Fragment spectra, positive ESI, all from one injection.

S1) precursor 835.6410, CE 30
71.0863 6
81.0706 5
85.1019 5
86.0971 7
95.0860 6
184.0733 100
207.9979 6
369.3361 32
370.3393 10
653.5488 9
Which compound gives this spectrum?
Low-mass fragments fit 95.0860 C7H11+, 86.0971 C5H12N+, 81.0706 C6H9+, 71.0863 C5H11+. Formula: undetermined. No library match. Retention time: 564 s.

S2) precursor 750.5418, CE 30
71.0864 3
86.0971 10 C5H12N+
95.0862 4
124.9999 3
146.9818 4
184.0734 100 C5H15NO4P+
185.0771 6
Annotation?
Ion C43H77NO7P+, likely [M+H]+ of C43H76NO7P; structure open. Retention time: 566 s.

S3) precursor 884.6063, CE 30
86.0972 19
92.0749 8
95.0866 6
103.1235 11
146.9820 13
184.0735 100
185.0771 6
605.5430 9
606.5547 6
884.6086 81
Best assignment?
Low-mass fragments fit 103.1235 C5H15N2+, 95.0866 C7H11+, 86.0972 C5H12N+. Formula: undetermined. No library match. Retention time: 567 s.

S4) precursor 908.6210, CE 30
67.0551 18 C5H7+
71.0864 22 C5H11+
81.0707 34 C6H9+
85.1018 14 C6H13+
95.0862 43 C7H11+
109.1016 28 C8H13+
184.0737 100 C5H15NO4P+
341.3058 44 C21H41O3+
631.5656 74 C41H75O4+
632.5664 38 C40H74NO4+
What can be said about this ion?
Ion formula probably C47H91NO13P+. Retention time: 568 s.

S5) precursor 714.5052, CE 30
57.0708 3
67.0551 3
81.0706 6 C6H9+
86.0971 9 C5H12N+
95.0861 7 C7H11+
109.1016 3
184.0734 100
185.0769 5
573.4876 17 C35H66NaO4+ loss of C2H8NO4P
574.4915 6
Annotation?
Ion formula probably C37H74NNaO8P+. Another ion of the same compound would help confirm this. Retention time: 570 s.

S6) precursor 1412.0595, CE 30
125.0000 5 C2H6O4P+
184.0734 100 C5H15NO4P+
185.0769 7
Identity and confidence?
Ion formula probably C76H153N2O16P2+. Retention time: 571 s.

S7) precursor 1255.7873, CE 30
126.0551 19 C6H8NO2+
138.0551 10 C7H8NO2+
144.0657 7 C6H10NO3+
186.0762 10 C8H12NO4+
204.0868 23 C8H14NO5+
252.2684 9 C17H34N+
264.2685 100 C18H34N+
265.2721 20
282.2792 11 C18H36NO+
548.5404 17
What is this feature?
[M+H]+ of C62H114N2O23; a weak lead is GA1 d18:1/18:0, CCCCCCCCCCCCCC=CC(O)C(COC1OC(CO)C(OC2OC(CO)C(OC3OC(CO)C(O)C(OC4OC(CO)C(O)C(O)C4O)C3NC(C)=O)C(O)C2O)C(O)C1O)NC(=O)CCCCCCCCCCCCCCCCC or something close to it. Retention time: 571 s.

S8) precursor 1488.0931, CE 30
125.0001 5 C2H6O4P+
184.0734 100 C5H15NO4P+
185.0769 6
Identity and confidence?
Ion formula probably C82H157N2O16P2+. Retention time: 572 s.

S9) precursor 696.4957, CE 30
67.0551 47 C5H7+
81.0706 65 C6H9+
91.0548 45 C7H7+
92.0791 86
93.0705 63 C7H9+
95.0861 76 C7H11+
119.0857 100 C9H11+
146.9819 64
184.0733 58 C5H15NO4P+
333.2442 46 C21H33O3+
Annotation?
Ion formula probably C39H71NO7P+. Another ion of the same compound would help confirm this. Retention time: 572 s.

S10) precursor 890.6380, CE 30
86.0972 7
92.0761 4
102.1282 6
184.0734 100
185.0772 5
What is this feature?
Low-mass fragments fit 102.1282 C6H16N+, 86.0972 C5H12N+. Formula: undetermined. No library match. Retention time: 575 s.

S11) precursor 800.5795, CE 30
86.0969 10 C5H12N+
125.0000 3
184.0733 100 C5H15NO4P+
185.0763 6
Annotation?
Ion formula probably C44H83NO9P+. Retention time: 575 s.

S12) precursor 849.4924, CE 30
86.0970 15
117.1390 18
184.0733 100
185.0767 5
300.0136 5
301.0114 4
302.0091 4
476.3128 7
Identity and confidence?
Low-mass fragments fit 117.1390 C6H17N2+, 86.0970 C5H12N+. Formula: undetermined. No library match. Retention time: 575 s.

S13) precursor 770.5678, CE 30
86.0971 11 C5H12N+
125.0001 3
162.9555 3
184.0733 100 C5H15NO4P+
185.0769 7
Which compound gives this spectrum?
Ion formula probably C43H81NO8P+. Retention time: 576 s.

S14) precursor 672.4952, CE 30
69.0708 54 C5H9+
81.0705 52 C6H9+
83.0861 40 C6H11+
92.0784 100
95.0863 43 C7H11+
109.1015 27 C8H13+
121.1016 30 C9H13+
311.2581 47 C19H35O3+
337.2717 88
338.2758 31
Best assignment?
Ion formula probably C37H71NO7P+. Retention time: 577 s.

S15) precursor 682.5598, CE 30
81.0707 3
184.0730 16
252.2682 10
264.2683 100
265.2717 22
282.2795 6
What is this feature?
Ion formula probably C40H76NO7+. Retention time: 577 s.

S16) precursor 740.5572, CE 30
86.0970 8 C5H12N+
95.0861 3
125.0000 3
184.0733 100 C5H15NO4P+
185.0770 5
599.5023 5
What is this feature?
Likely the lipid PC O-34:4 (C42H78NO7P, [M+H]+). Retention time: 578 s.

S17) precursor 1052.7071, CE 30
252.2684 10
264.2684 100 C18H34N+
265.2719 20
282.2790 12 C18H36NO+
530.5297 3
548.5399 10
549.5437 5
What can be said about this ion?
Ion C54H102NO18+, likely [M+H]+ of C54H101NO18; structure open. Retention time: 580 s.
Possible structures for C54H101NO18 [M+H]+ (probability): CCCCCCCCCCCCCC=CC(O)C(COC1OC(CO)C(OC2OC(CO)C(OC3OC(CO)C(O)C(O)C3O)C(O)C2O)C(O)C1O)NC(=O)CCCCCCCCCCCCCCCCC, p=27% | iGb3Cer d18:1/18:0, CCCCCCCCCCCCCC=CC(O)C(COC1OC(CO)C(OC2OC(CO)C(O)C(OC3OC(CO)C(O)C(O)C3O)C2O)C(O)C1O)NC(=O)CCCCCCCCCCCCCCCCC, p=10% | none of these, p=63%

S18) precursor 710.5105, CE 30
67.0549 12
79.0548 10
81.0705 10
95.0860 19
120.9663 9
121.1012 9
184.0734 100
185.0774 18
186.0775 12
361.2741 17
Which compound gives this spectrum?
Low-mass fragments fit 121.1012 C9H13+, 95.0860 C7H11+, 81.0705 C6H9+, 79.0548 C6H7+, 67.0549 C5H7+. Candidate ion formulas, none certain: C42H68N3O6+, score 0.21. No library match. Retention time: 580 s.

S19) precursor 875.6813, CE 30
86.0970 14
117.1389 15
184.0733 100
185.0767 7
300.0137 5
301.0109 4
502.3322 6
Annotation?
Low-mass fragments fit 117.1389 C6H17N2+, 86.0970 C5H12N+. Formula: undetermined. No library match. Retention time: 580 s.

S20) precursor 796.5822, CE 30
86.0971 12 C5H12N+
125.0000 4 C2H6O4P+
162.9556 5
184.0733 100 C5H15NO4P+
185.0770 10
What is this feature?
Ion formula probably C45H83NO8P+. Retention time: 582 s.

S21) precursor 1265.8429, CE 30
252.2686 9 C17H34N+
264.2684 100 C18H34N+
265.2719 20
274.0917 6
282.2790 11 C18H36NO+
614.6207 3
632.6342 8
633.6381 4
What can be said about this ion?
[M+H]+ of C65H120N2O21; a weak lead is GM3 d18:1/24:0, CCCCCCCCCCCCCC=CC(O)C(COC1OC(CO)C(OC2OC(CO)C(O)C(OC3(C(=O)O)CC(O)C(NC(C)=O)C(C(O)C(O)CO)O3)C2O)C(O)C1O)NC(=O)CCCCCCCCCCCCCCCCCCCCCCC or something close to it. Retention time: 582 s.
Possible structures for C65H120N2O21 [M+H]+ (probability): GM3 d18:1/24:0, CCCCCCCCCCCCCC=CC(O)C(COC1OC(CO)C(OC2OC(CO)C(O)C(OC3(C(=O)O)CC(O)C(NC(C)=O)C(C(O)C(O)CO)O3)C2O)C(O)C1O)NC(=O)CCCCCCCCCCCCCCCCCCCCCCC, p=61% | none of these, p=39%

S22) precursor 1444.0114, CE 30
105.0703 7 C8H9+
117.0701 8 C9H9+
119.0858 10 C9H11+
131.0856 9 C10H11+
184.0734 100 C5H15NO4P+
266.2841 13 C18H36N+
279.2683 8 C19H35O+
359.2579 59 C23H35O3+
360.2614 14
364.2610 31 C18H39NO4P+
Annotation?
Likely the lipid PE O-36:6 (C41H72NO7P, [2M+H]+). Another ion of the same compound would help confirm this. Retention time: 583 s.

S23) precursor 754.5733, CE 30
86.0971 11 C5H12N+
146.9818 6
184.0734 100 C5H15NO4P+
185.0770 6
Identity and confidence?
Ion formula probably C43H81NO7P+. Retention time: 584 s.

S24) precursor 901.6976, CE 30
86.0971 14 C5H12N+
117.1389 11 C6H17N2+
125.0002 3
184.0734 100 C5H15NO4P+
185.0772 4
301.0122 4 C11H10O8P+
502.3280 4
504.3449 4
What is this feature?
Tentatively the lipid PC 42:3;O (C50H94NO9P, [M+NH4]+). Retention time: 585 s.

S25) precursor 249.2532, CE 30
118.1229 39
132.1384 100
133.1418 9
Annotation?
Low-mass fragments fit 132.1384 C7H18NO+, 118.1229 C6H16NO+. Formula: undetermined. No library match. Retention time: 589 s.

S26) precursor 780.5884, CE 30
86.0971 10 C5H12N+
125.0001 3
146.9818 4
184.0733 100 C5H15NO4P+
185.0770 7
Annotation?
Ion C45H83NO7P+, likely [M+H]+ of C45H82NO7P; structure open. Retention time: 589 s.

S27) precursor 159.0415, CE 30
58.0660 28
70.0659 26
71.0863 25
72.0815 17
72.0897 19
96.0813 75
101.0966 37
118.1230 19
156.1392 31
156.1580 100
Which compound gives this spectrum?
Formula: undetermined. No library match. Retention time: 589 s.

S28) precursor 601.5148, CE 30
67.0551 85 C5H7+
69.0706 57 C5H9+
81.0706 100 C6H9+
83.0861 54 C6H11+
95.0860 74 C7H11+
97.1019 34 C7H13+
109.1016 57 C8H13+
111.1170 34 C8H15+
135.1171 28 C10H15+
601.5228 36 precursor
Which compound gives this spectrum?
Ion C39H69O4+, likely [M+H-H2O]+ of C39H70O5; structure open. Class: Glycerolipids. Retention time: 590 s.

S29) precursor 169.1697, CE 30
71.0863 18 C5H11+ loss of C5H10N2
72.0816 16 C4H10N+ loss of C6H11N
84.0814 6 C5H10N+ loss of C5H11N
86.0971 21 C5H12N+ loss of C5H9N
100.1126 18 C6H14N+ loss of C4H7N
110.0968 8 C7H12N+ loss of C3H9N
111.0921 7 C6H11N2+ loss of C4H10
123.1170 17 C9H15+ loss of CH6N2
141.1274 20
169.1699 100 precursor
Annotation?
Ion formula probably C10H21N2+. Retention time: 590 s.

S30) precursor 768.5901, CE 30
57.0708 13 C4H9+
67.0551 10 C5H7+
71.0863 12 C5H11+
81.0706 11 C6H9+
91.0548 9 C7H7+
95.0860 17 C7H11+
184.0733 100 C5H15NO4P+
341.3051 27 C21H41O3+
625.5190 16
626.5220 10
Best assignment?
Ion formula probably C44H83NO7P+. The spectrum may be mixed. Retention time: 590 s.

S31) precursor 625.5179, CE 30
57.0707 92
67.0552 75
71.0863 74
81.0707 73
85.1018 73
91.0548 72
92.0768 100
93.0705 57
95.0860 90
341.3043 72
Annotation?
Low-mass fragments fit 95.0860 C7H11+, 93.0705 C7H9+, 91.0548 C7H7+, 85.1018 C6H13+, 81.0707 C6H9+, 71.0863 C5H11+, 67.0552 C5H7+, 57.0707 C4H9+. Possible markers: 91.0548 (benzyl or tropylium). Formula: undetermined. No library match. Retention time: 591 s.

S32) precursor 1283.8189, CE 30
92.0795 10
126.0552 21 C6H8NO2+
138.0549 15 C7H8NO2+
186.0762 14 C8H12NO4+
204.0865 26 C8H14NO5+
236.2373 11 C16H30N+
264.2684 100 C18H34N+
265.2722 19
282.2788 13
576.5691 21
Best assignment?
[M+H]+ of C64H118N2O23; a weak lead is GA1 d18:1/20:0, CCCCCCCCCCCCCC=CC(O)C(COC1OC(CO)C(OC2OC(CO)C(OC3OC(CO)C(O)C(OC4OC(CO)C(O)C(O)C4O)C3NC(C)=O)C(O)C2O)C(O)C1O)NC(=O)CCCCCCCCCCCCCCCCCCC or something close to it. Retention time: 592 s.

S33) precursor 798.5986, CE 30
86.0971 10 C5H12N+
125.0000 3
184.0733 100 C5H15NO4P+
185.0768 9
What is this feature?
Ion formula probably C45H85NO8P+. Class: Glycerophospholipids. Retention time: 594 s.

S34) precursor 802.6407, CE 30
86.0971 7 C5H12N+
184.0733 100
185.0768 6
Annotation?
Tentatively the lipid SM 39:3;O3 (C44H85N2O7P, [M+NH4]+). Retention time: 594 s.

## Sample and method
Organism or sample type: Homo sapiens
Acquired on: Thermo Q Exactive Orbitrap
Strain: THP1
Material: cultured cells
Genotype: IFITM3 overexpression
Sample: group: THP1 Oe-IFITM3; chromatography: Reversed phase; ACQUITY UPLC HSS T3 (150 x 2.1mm,1.8um)
Data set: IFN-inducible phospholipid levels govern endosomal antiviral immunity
